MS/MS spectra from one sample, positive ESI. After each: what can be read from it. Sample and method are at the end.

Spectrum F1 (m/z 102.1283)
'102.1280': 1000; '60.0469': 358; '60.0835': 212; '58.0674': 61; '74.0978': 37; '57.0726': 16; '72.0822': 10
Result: Ion formula probably C6H16N+. It comes off at 9.7 min.

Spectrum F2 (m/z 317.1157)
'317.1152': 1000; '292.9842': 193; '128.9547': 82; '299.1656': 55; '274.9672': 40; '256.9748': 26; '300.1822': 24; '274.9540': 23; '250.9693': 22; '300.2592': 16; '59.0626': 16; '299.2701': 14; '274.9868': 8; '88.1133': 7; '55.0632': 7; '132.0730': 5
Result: Ion formula probably C16H22KO4+. A better scan would help confirm this. It comes off at 9.7 min.

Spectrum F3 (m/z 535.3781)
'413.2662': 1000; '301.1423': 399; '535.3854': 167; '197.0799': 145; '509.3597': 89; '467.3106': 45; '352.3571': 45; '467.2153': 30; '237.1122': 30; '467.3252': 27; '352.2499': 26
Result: Tentative formulas, best first: C27H55N2O6S+, score 0.29. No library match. It comes off at 9.5 min.

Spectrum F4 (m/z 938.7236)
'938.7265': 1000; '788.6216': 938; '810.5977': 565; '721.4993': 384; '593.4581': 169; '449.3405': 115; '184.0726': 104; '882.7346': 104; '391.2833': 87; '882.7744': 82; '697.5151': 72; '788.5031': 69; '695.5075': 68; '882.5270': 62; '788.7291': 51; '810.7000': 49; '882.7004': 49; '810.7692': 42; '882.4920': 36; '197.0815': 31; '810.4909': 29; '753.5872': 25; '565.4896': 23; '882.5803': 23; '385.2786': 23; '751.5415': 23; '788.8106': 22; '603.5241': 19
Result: Ion formula probably C61H96NO6+. It comes off at 9.5 min.
Fragment ions: m/z 938.7265 C61H96NO6+ precursor; m/z 882.7346 C59H96NO4+; m/z 882.7004 C58H92NO5+; m/z 810.5977 C53H80NO5+; m/z 788.6216 C51H82NO5+; m/z 697.5151 C47H69O4+; m/z 695.5075 C47H67O4+; m/z 593.4581 C39H61O4+; m/z 449.3405 C31H45O2+; m/z 391.2833 C24H39O4+

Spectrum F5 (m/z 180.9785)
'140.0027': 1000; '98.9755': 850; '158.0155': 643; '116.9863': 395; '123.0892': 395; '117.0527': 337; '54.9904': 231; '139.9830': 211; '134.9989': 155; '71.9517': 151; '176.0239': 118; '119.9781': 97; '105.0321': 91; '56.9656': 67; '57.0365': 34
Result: Likely iron adduct ion: FeC7H9S+. It comes off at 9.4 min.

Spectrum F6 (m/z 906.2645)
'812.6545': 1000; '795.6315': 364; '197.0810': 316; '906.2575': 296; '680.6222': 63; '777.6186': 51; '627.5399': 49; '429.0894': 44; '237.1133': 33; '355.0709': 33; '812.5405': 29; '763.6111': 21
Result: Reads as siloxane background ion. A better scan would help confirm this. It comes off at 9.4 min.

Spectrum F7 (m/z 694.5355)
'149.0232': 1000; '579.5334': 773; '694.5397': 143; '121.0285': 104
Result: Ion formula probably C37H77NO8P+. It comes off at 9.7 min.
Fragment ions: m/z 694.5397 C37H77NO8P+ precursor; m/z 149.0232 C8H5O3+; m/z 121.0285 C7H5O2+

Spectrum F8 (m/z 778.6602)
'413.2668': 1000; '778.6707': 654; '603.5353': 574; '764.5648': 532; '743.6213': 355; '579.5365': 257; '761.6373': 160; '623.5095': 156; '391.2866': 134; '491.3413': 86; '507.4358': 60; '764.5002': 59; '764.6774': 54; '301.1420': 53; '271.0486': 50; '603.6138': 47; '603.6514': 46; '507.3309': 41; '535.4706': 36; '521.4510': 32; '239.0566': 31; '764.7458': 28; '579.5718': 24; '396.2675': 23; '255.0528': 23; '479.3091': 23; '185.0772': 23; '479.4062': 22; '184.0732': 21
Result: Mass differences fit NH3 to 761.6373, H2O + NH3 to 743.6213. No confident formula. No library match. It comes off at 9.7 min.

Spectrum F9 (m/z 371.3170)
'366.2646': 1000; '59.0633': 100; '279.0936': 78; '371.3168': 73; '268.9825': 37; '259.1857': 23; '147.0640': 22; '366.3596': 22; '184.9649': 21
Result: Ion formula probably C22H43O4+. Much of the strong signal is not assigned to this ion. It comes off at 9.6 min.

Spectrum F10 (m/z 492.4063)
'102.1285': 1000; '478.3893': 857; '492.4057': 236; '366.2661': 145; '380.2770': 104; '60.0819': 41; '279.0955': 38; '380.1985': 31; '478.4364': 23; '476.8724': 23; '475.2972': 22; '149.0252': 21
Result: Ion formula probably C30H54NO4+. It comes off at 9.4 min.
Fragment ions: m/z 492.4057 C30H54NO4+ precursor; m/z 478.3893 C29H52NO4+; m/z 366.2661 C21H36NO4+; m/z 102.1285 C6H16N+; m/z 60.0819 C3H10N+

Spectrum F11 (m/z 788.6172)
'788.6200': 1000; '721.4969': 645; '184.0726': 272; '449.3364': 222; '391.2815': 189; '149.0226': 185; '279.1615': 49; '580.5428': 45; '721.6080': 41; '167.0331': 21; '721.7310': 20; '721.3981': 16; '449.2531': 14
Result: Ion formula probably C44H87NO8P+. It comes off at 9.5 min.

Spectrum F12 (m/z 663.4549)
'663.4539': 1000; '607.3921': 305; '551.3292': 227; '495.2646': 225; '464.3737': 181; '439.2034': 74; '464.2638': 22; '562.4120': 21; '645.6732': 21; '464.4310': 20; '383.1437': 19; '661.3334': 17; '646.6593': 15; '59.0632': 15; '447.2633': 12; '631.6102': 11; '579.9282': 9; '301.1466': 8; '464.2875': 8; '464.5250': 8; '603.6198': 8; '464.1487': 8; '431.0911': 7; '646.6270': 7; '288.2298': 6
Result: [M+H]+ of C42H63O4P; probably Tris(2,4-di-tert-butylphenyl)phosphate, CC(C)(C)c1ccc(OP(=O)(Oc2ccc(C(C)(C)C)cc2C(C)(C)C)Oc2ccc(C(C)(C)C)cc2C(C)(C)C)c(C(C)(C)C)c1 or a near isomer. Class: Organic phosphoric acids and derivatives. It comes off at 9.6 min.
Ranked candidates for C42H63O4P [M+H]+: Tris(2,4-di-tert-butylphenyl)phosphate, CC(C)(C)c1ccc(OP(=O)(Oc2ccc(C(C)(C)C)cc2C(C)(C)C)Oc2ccc(C(C)(C)C)cc2C(C)(C)C)c(C(C)(C)C)c1 (45%); other (55%)
Fragment ions: m/z 663.4539 C42H64O4P+ precursor; m/z 607.3921 C38H56O4P+; m/z 551.3292 C34H48O4P+; m/z 495.2646 C30H40O4P+; m/z 447.2633 C26H40O4P+; m/z 439.2034 C26H32O4P+; m/z 383.1437 C22H24O4P+

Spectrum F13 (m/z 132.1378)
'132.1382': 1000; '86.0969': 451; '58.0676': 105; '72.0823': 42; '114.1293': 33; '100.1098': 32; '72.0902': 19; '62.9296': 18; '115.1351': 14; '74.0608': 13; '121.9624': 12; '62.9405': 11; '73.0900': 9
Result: Ion C7H18NO+, likely [M+H]+ of C7H17NO; structure open. Class: Organonitrogen compounds. It comes off at 9.5 min.
Fragment ions: m/z 132.1382 C7H18NO+ precursor; m/z 86.0969 C5H12N+

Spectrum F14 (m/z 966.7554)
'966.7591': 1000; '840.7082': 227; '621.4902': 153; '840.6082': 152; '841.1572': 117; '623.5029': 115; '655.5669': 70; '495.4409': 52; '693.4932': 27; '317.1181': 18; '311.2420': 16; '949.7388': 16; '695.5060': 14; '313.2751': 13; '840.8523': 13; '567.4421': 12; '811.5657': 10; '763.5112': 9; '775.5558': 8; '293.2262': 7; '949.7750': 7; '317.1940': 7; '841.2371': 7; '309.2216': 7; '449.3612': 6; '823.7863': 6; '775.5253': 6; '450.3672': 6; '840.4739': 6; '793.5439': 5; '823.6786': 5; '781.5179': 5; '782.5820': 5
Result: Ion formula probably C63H100NO6+. It comes off at 9.8 min.
Fragment ions: m/z 966.7591 C63H100NO6+ precursor; m/z 840.6082 C54H82NO6+; m/z 695.5060 C47H67O4+; m/z 693.4932 C47H65O4+; m/z 655.5669 C43H75O4+; m/z 623.5029 C41H67O4+; m/z 621.4902 C41H65O4+; m/z 567.4421 C37H59O4+; m/z 495.4409 C31H59O4+; m/z 317.1181 C21H17O3+; m/z 313.2751 C19H37O3+

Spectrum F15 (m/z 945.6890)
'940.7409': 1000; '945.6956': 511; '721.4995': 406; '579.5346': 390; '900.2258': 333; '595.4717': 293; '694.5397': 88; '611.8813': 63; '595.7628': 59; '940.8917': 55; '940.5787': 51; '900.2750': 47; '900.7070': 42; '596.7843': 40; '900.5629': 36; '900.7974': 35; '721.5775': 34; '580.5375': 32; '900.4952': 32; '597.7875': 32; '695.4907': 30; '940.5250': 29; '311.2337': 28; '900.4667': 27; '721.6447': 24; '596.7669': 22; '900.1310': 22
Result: Ion formula probably C61H94NaO6+. Another ion of the same compound would help confirm this. Much of the strong signal is not assigned to this ion. It comes off at 9.7 min.

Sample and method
Organism or sample type: Mus musculus
Genotype: wild type
Material: retinal tissue
Time: 1 year old
Dataset: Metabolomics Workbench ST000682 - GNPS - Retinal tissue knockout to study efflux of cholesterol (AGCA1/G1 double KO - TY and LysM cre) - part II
